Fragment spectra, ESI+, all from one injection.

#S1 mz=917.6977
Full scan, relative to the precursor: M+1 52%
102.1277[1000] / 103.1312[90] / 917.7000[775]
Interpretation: The ion is C57H98KO6+. Another ion of the same compound would help confirm this. Much of the strong signal is not assigned to this ion. Eluted at 689 s. CE 23.

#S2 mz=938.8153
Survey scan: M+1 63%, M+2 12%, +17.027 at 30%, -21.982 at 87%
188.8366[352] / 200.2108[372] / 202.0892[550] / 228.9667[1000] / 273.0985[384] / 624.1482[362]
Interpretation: Ion formula probably C60H108NO6+. Much of the strong signal is not assigned to this ion. Eluted at 689 s. CE 23.

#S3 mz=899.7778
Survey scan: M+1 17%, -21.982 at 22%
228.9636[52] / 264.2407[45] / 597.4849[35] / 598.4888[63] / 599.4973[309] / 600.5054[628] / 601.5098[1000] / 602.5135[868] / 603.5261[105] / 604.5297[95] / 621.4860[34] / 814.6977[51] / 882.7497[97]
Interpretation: Ion formula probably C56H103N2O6+. Another ion of the same compound would help confirm this. Eluted at 690 s. CE 23.
Peaks: 599.4973: C34H67N2O6+ | 602.5135: C38H68NO4+ | 604.5297: C38H70NO4+

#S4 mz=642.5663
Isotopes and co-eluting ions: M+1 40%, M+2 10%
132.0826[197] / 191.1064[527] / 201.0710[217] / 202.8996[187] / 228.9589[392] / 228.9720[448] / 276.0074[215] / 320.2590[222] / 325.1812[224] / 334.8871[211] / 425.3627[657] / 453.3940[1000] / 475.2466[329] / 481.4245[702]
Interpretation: Ion formula probably C38H76NO6+. Likely class: Glycerolipids. A better scan would help confirm this. Eluted at 690 s. CE 23.
Peaks: 191.1064: C12H15O2+ | 320.2590: C20H34NO2+ | 425.3627: C26H49O4+ | 453.3940: C28H53O4+ | 481.4245: C30H57O4+

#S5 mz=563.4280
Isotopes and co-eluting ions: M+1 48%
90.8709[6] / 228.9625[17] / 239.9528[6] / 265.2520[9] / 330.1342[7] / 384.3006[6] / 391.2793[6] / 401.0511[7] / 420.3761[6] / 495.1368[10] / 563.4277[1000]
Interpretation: The ion is C32H60NaO6+. Another ion of the same compound would help confirm this. Eluted at 690 s. CE 23.

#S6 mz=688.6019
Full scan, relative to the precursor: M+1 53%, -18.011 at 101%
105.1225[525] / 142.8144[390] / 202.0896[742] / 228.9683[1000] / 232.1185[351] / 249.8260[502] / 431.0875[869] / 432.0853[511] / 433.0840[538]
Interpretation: Ion formula probably C47H78NO2+. Another ion of the same compound would help confirm this. Much of the strong signal is not assigned to this ion. Eluted at 691 s. CE 23.

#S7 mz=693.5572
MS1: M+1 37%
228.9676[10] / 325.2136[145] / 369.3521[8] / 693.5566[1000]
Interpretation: A weak lead: CE 20:5, C47H74O2, [M+Na]+. Eluted at 691 s. CE 23.
Peaks: 325.2136: C20H30NaO2+ | 369.3521: C27H45+ | 693.5566: C47H74NaO2+ precursor

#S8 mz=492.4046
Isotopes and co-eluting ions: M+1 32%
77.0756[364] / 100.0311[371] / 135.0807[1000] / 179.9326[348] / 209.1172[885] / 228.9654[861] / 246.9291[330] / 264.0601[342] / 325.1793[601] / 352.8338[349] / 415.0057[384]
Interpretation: Ion formula probably C30H54NO4+. Much of the strong signal is not assigned to this ion. Eluted at 692 s. CE 23.

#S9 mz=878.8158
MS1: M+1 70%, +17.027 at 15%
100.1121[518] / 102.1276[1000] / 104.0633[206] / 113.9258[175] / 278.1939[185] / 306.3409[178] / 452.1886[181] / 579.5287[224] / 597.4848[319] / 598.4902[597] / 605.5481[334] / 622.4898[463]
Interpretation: Ion formula probably C55H108NO6+. Eluted at 695 s. CE 23.

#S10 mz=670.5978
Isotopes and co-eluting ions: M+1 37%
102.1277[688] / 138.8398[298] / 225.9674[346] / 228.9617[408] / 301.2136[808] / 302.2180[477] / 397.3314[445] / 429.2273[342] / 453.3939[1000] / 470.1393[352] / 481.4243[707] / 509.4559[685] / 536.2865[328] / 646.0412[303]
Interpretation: Ion formula probably C40H80NO6+. Eluted at 696 s. CE 23.

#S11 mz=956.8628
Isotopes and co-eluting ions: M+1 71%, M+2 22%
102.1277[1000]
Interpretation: The ion is C61H114NO6+. Likely class: Glycerolipids. A better scan would help confirm this. Eluted at 697 s. CE 23.

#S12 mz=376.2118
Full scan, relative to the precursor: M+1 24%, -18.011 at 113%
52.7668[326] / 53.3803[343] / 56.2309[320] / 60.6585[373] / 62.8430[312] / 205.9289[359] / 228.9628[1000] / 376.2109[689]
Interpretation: Ion formula probably C21H30NO5+. A better scan would help confirm this. Much of the strong signal is not assigned to this ion. Eluted at 699 s. CE 23.

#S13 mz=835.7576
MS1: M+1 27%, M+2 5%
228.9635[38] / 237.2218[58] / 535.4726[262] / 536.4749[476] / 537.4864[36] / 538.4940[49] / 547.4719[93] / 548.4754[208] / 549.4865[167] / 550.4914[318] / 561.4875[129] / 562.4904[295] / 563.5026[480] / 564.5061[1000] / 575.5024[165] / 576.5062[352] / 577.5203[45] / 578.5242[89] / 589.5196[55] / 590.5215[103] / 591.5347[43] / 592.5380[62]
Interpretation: The ion is C52H100NO6+. What was isolated is the M+1 isotope of that ion. Eluted at 699 s. CE 23.

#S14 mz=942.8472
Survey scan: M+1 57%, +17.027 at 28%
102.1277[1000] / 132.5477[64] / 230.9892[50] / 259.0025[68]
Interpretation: Ion formula probably C60H112NO6+. Likely class: Glycerolipids. Eluted at 700 s. CE 23.

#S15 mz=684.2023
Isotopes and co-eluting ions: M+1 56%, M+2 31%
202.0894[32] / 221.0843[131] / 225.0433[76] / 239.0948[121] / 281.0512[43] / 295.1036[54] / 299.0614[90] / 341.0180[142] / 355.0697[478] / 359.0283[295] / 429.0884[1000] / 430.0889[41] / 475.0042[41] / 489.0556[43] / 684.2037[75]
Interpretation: Reads as siloxane background ion. Eluted at 700 s. CE 23.

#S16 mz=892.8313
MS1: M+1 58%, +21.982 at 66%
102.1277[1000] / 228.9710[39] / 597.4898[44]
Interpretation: Ion formula probably C56H110NO6+. A better scan would help confirm this. Eluted at 701 s. CE 23.

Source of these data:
Sample origin: Homo sapiens
Acquired on: Thermo Orbitrap Exploris 240
Study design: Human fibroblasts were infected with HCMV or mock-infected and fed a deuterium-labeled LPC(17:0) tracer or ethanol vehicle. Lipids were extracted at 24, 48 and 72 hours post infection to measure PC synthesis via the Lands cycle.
This injection: time: 24 hours post infection; strain: HFF-hTERT fibroblasts; material: cultured fibroblast cells; treatment: HCMV infection (TB40/E-GFP)
Title: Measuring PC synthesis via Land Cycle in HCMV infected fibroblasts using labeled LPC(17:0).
